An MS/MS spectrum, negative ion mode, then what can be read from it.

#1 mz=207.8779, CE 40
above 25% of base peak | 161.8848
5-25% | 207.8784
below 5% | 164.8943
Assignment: Reads as inorganic or metal-containing ion. A better scan would help confirm this. RT 848 s.

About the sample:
Sample origin: Mus musculus
Acquired on: Thermo Q Exactive Plus Orbitrap
Sample metadata: material: heart; treatment: transverse aortic constriction; time: 8 weeks post-surgery; method: negative ion mode, reversed phase C18; genotype: hepatocyte-specific Fgf21 knockout (Alb-Cre)
Data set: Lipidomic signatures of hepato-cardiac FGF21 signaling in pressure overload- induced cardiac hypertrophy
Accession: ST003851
